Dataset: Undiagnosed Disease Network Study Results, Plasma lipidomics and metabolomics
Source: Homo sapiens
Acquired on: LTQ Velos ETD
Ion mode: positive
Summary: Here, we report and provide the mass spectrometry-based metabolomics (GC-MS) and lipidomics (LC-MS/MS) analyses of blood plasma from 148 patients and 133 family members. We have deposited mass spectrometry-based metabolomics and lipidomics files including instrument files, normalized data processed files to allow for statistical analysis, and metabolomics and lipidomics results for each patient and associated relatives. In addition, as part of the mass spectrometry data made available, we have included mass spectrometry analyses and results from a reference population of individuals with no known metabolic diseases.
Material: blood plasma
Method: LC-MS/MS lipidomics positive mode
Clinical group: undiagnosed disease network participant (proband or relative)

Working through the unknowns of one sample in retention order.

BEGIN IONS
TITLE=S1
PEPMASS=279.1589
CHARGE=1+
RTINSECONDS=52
149.023 100 C8H5O3+
260.862 47
180.904 26
158.923 7
229.923 5
261.218 5
190.191 4
138.941 4
END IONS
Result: Likely formula C16H22O4 ([M+H]+, ion C16H23O4+). Class: Benzene and substituted derivatives. Estimated probability 0.87.
Chance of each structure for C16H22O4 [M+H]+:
Dibutyl phthalate, CCCCOC(=O)c1ccccc1C(=O)OCCCC 0.30
MEHP, CCCCC(CC)COC(=O)c1ccccc1C(=O)O 0.11
Diisobutyl phthalate, CC(C)COC(=O)c1ccccc1C(=O)OCC(C)C 0.10
Octyl hydrogen phthalate, CCCCCCCCOC(=O)c1ccccc1C(=O)O 0.06
not listed 0.43

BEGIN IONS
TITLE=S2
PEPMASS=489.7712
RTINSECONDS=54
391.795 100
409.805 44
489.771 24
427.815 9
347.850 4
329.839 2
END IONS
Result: Reads as inorganic or metal-containing ion. Estimated probability 0.80.

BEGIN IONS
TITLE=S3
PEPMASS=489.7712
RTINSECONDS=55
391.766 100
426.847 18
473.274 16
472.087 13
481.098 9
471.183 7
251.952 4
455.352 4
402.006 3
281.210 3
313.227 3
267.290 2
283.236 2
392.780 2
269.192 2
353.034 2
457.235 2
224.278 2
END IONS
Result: Reads as inorganic or metal-containing ion. A better scan would help confirm this. Estimated probability 0.78.

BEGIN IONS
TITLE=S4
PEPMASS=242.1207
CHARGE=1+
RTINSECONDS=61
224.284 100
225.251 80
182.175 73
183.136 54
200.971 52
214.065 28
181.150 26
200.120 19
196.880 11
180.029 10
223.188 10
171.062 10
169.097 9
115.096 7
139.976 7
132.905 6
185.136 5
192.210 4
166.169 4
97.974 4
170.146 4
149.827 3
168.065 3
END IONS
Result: Tentative composition C12H20NO2S+. A better scan would help confirm this. Much of the strong signal is not assigned to this ion.

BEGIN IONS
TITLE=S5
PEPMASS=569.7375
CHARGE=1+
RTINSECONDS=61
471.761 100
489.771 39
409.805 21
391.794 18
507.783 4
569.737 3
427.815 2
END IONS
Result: Reads as inorganic or metal-containing ion. Estimated probability 0.80.

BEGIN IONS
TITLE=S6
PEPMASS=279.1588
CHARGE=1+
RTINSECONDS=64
149.023 100 C8H5O3+
260.862 60
180.904 36
279.156 27
158.922 7
95.085 6 C7H11+
236.938 5
218.930 5
229.922 5
99.014 4
214.881 4
271.755 4
END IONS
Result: Likely formula C16H22O4 ([M+H]+, ion C16H23O4+). Class: Benzene and substituted derivatives. A better scan would help confirm this. Estimated probability 0.72.
Chance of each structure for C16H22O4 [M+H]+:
Dibutyl phthalate, CCCCOC(=O)c1ccccc1C(=O)OCCCC 0.25
Diisobutyl phthalate, CC(C)COC(=O)c1ccccc1C(=O)OCC(C)C 0.07
Octyl hydrogen phthalate, CCCCCCCCOC(=O)c1ccccc1C(=O)O 0.05
MEHP, CCCCC(CC)COC(=O)c1ccccc1C(=O)O 0.05
not listed 0.58

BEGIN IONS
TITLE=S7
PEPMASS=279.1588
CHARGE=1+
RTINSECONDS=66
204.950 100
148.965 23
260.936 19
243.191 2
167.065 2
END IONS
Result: The ion is C16H23O4+. A better scan would help confirm this. Much of the strong signal is not assigned to this ion.

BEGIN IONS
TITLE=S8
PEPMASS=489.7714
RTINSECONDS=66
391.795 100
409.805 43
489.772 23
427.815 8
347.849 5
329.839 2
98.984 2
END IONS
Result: Reads as inorganic or metal-containing ion. Estimated probability 0.80.

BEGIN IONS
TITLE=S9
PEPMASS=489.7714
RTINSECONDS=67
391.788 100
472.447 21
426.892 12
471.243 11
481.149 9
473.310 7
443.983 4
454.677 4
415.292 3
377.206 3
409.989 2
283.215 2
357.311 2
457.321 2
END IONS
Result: Reads as inorganic or metal-containing ion. A better scan would help confirm this. Estimated probability 0.78.

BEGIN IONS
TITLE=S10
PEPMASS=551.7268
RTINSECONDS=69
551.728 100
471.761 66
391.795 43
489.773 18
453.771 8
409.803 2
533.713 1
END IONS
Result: Reads as inorganic or metal-containing ion. Estimated probability 0.80.

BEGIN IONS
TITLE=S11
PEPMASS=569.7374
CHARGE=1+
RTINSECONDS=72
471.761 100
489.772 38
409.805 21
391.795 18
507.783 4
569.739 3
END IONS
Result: Reads as inorganic or metal-containing ion. Estimated probability 0.80.

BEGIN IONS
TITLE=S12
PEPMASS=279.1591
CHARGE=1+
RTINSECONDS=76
149.023 100 C8H5O3+
260.862 43
180.904 27
279.158 25 C16H23O4+ (precursor)
261.221 8
95.085 6 C7H11+
200.933 4
261.039 4
216.039 4
139.109 4
162.175 4
END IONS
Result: Likely formula C16H22O4 ([M+H]+, ion C16H23O4+). Class: Benzene and substituted derivatives. Estimated probability 0.86.
Chance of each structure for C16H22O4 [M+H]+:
Dibutyl phthalate, CCCCOC(=O)c1ccccc1C(=O)OCCCC 0.30
MEHP, CCCCC(CC)COC(=O)c1ccccc1C(=O)O 0.11
Diisobutyl phthalate, CC(C)COC(=O)c1ccccc1C(=O)OCC(C)C 0.10
Octyl hydrogen phthalate, CCCCCCCCOC(=O)c1ccccc1C(=O)O 0.06
not listed 0.43

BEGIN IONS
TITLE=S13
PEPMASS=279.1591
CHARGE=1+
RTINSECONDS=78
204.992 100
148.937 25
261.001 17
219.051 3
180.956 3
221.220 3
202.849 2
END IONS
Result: Tentative composition C16H23O4+. A better scan would help confirm this. Much of the strong signal is not assigned to this ion.

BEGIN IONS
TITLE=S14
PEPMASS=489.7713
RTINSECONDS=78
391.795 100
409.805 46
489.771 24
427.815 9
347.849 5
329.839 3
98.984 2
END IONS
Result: Reads as inorganic or metal-containing ion. Estimated probability 0.80.

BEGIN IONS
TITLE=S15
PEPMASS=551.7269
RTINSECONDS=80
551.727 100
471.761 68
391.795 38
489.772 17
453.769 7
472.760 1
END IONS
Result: Reads as inorganic or metal-containing ion. Estimated probability 0.80.

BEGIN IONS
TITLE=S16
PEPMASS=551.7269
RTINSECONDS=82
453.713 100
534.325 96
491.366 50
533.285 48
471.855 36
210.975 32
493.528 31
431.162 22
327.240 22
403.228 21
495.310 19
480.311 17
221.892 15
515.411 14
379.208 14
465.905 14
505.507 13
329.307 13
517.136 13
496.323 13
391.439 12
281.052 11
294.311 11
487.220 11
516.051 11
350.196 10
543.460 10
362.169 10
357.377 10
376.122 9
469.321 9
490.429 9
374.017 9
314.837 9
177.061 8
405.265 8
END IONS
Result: Reads as inorganic or metal-containing ion. A better scan would help confirm this. Estimated probability 0.75.
